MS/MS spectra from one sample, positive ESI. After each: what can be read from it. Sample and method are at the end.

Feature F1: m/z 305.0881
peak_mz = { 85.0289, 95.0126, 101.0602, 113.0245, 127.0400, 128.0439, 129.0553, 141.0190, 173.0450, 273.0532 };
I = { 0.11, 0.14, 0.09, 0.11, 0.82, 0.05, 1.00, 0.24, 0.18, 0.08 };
assignment = ["C4H5O2+", "C5H3O2+", "C5H9O2+", "C5H5O3+", "C6H7O3+", "", "C6H9O3+", "C6H5O4+", "C7H9O5+", ""]
Identity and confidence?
Ion C12H17O9+, likely [M+H]+ of C12H16O9; structure open. This scan alone may not settle the call. Confidence 0.72. tR 0.5 min.
Ranked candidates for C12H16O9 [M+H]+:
- CC1=C(OC2OC(C(=O)O)C(O)C(O)C2O)C(=O)C(C)O1 (in silico): 0.12
- none of these: 0.88

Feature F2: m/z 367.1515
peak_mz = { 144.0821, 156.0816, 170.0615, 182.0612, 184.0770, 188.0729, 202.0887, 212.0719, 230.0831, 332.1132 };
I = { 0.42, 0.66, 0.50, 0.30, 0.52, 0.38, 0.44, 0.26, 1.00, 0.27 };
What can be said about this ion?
The ion at 184.0770 would be the monomer if this is a proton-bound dimer. Tentative formulas, best first: C17H23N2O7+ (score 0.78, explains 92%). If C17H23N2O7+: main product ions: 332.1132 C17H18NO6+, 230.0831 C13H12NO3+, 202.0887 C12H12NO2+, 188.0729 C11H10NO2+, 184.0770 C12H10NO+, 182.0612 C12H8NO+, 170.0615 C11H8NO+, 156.0816 C11H10N+, 144.0821 C10H10N+. Mass differences fit H2O + NH3 to 332.1132. tR 0.5 min.

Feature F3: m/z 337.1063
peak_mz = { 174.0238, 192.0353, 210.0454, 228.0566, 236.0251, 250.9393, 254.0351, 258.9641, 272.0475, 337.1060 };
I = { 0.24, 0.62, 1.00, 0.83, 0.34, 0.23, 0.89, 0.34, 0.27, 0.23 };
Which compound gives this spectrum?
Tentative formulas, best first: C12H21N2O7S+ (score 0.09, explains 72%). tR 1.7 min.

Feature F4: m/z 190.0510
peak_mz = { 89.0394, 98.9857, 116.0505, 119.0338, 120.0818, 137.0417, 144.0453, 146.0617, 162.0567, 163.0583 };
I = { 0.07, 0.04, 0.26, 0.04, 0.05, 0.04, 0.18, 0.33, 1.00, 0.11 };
assignment = ["C7H5+", "", "C8H6N+", "", "", "", "C9H6NO+", "C9H8NO+", "C9H8NO2+", ""]
Annotation?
Likely Kynurenic acid, O=C(O)c1cc(=O)c2ccccc2[nH]1 (C10H7NO3, [M+H]+). Class: Quinolines and derivatives. Confidence 0.77. tR 1.4 min.
Ranked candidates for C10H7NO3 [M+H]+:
- Kynurenic acid, O=C(O)c1cc(=O)c2ccccc2[nH]1: 0.77
- 8-hydroxy-2-quinolinecarboxylic acid, O=C(O)c1ccc2cccc(O)c2n1: 0.05
- none of these: 0.18

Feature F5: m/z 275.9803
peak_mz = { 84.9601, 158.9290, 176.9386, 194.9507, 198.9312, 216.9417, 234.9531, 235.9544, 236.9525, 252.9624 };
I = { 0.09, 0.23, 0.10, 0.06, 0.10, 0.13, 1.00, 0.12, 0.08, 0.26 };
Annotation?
Likely inorganic or metal-containing ion. Confidence 0.80. tR 1.3 min.

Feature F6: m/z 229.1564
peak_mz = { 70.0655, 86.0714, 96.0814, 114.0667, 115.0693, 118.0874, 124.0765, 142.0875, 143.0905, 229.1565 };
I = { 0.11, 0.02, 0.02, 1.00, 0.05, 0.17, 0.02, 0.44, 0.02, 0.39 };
assignment = ["C4H8N+", "", "", "", "", "C5H12NO2+", "", "C7H12NO2+", "", "C11H21N2O3+ (precursor)"]
What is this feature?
Tentative composition C11H21N2O3+. This scan alone may not settle the call. Confidence 0.71. tR 0.3 min.

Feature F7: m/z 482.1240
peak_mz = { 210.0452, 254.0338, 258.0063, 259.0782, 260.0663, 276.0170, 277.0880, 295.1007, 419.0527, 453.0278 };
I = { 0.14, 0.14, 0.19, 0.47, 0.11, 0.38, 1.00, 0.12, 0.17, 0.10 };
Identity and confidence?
Tentative formulas, best first: C21H25NO10P+ (score 0.17, explains 89%). tR 1.6 min.

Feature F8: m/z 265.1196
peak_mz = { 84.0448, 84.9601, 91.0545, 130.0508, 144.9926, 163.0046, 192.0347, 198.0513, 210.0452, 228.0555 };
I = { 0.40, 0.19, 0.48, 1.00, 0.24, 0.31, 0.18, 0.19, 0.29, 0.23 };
assignment = ["C4H6NO+", "", "C7H7+", "C5H8NO3+", "", "", "", "", "", ""]
What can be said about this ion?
Tentatively Phenylacetylglutamine, NC(=O)CCC(NC(=O)Cc1ccccc1)C(=O)O (C13H16N2O4, [M+H]+). Class: Carboxylic acids and derivatives. Confidence 0.58. tR 1.6 min.
Ranked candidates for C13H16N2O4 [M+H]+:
- Phenylacetylglutamine, NC(=O)CCC(NC(=O)Cc1ccccc1)C(=O)O: 0.58
- none of these: 0.42

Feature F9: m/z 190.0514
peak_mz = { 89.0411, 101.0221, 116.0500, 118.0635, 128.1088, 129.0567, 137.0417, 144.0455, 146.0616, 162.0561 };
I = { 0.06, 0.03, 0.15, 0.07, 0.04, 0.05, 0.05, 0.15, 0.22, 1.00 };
assignment = ["", "", "C8H6N+", "", "", "", "", "C9H6NO+", "C9H8NO+", "C9H8NO2+"]
Best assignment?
Likely Kynurenic acid, O=C(O)c1cc(=O)c2ccccc2[nH]1 (C10H7NO3, [M+H]+). Class: Quinolines and derivatives. Confidence 0.76. tR 1.2 min.
Ranked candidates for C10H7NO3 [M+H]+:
- Kynurenic acid, O=C(O)c1cc(=O)c2ccccc2[nH]1: 0.76
- 8-hydroxy-2-quinolinecarboxylic acid, O=C(O)c1ccc2cccc(O)c2n1: 0.05
- none of these: 0.19

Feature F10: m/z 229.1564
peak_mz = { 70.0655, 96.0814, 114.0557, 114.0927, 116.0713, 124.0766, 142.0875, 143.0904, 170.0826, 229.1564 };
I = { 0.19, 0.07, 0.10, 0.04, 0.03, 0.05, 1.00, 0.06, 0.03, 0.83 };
assignment = ["C4H8N+", "C6H10N+", "C5H8NO2+", "", "", "C7H10NO+", "C7H12NO2+", "", "", "C11H21N2O3+ (precursor)"]
Best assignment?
Tentatively Tmap, CC(C(=O)N1CCCC1C(=O)[O-])[N+](C)(C)C (C11H21N2O3, [M]+). Confidence 0.69. tR 0.4 min.
Ranked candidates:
- Tmap, CC(C(=O)N1CCCC1C(=O)[O-])[N+](C)(C)C as [M]+: 0.69
- C[N+](C)(C)CCC(=O)N1CCCC1C(=O)O as [M]+ (in silico): 0.03
- none of these: 0.28

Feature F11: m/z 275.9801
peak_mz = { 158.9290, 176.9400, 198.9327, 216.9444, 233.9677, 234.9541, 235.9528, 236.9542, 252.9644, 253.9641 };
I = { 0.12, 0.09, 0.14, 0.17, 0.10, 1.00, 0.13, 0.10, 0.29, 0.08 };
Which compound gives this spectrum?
Likely inorganic or metal-containing ion. Confidence 0.80. tR 2.0 min.

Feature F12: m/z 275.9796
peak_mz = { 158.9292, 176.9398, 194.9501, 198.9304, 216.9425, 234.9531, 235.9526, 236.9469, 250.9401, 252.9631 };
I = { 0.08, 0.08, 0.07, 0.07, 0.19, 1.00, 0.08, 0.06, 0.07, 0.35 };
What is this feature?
Likely inorganic or metal-containing ion. Confidence 0.80. tR 1.2 min.

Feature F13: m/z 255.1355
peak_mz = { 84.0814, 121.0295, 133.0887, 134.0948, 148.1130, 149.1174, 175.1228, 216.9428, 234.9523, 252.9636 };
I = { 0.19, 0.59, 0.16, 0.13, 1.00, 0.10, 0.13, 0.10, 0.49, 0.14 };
assignment = ["C5H10N+", "C7H5O2+", "", "", "C10H14N+", "", "C11H15N2+", "", "", ""]
Annotation?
Ion C12H19N2O4+, likely [M+H]+ of C12H18N2O4; structure open. Confidence 0.74. tR 0.8 min.
Ranked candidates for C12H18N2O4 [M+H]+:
- pyrraline, NC(CCCCn1c(C=O)ccc1CO)C(=O)O: 0.10
- none of these: 0.90

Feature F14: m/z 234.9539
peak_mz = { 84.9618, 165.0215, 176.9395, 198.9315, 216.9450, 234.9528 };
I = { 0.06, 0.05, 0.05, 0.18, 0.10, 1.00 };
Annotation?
Likely inorganic or metal-containing ion. This scan alone may not settle the call. Confidence 0.75. tR 2.1 min.

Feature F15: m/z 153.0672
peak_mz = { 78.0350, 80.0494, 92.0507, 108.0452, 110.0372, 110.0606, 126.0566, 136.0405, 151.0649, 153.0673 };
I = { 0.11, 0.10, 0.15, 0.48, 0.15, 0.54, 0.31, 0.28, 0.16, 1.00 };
assignment = ["C5H4N+", "C5H6N+", "C6H6N+", "C6H6NO+", "", "C6H8NO+", "C6H8NO2+", "C7H6NO2+", "", ""]
Best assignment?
Likely N1-Methyl-2-pyridone-5-carboxamide, Cn1cc(C(N)=O)ccc1=O (C7H8N2O2, [M+H]+). Class: Pyridines and derivatives. Confidence 0.89. tR 0.4 min.
Ranked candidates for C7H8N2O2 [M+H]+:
- N1-Methyl-2-pyridone-5-carboxamide, Cn1cc(C(N)=O)ccc1=O: 0.89
- none of these: 0.11

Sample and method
Source: Homo sapiens
Instrument: impact
Run details: method: C18 RP-UHPLC, positive mode, Bruker Maxis Impact; material: Urine; clinical group: type 1 diabetes
Study: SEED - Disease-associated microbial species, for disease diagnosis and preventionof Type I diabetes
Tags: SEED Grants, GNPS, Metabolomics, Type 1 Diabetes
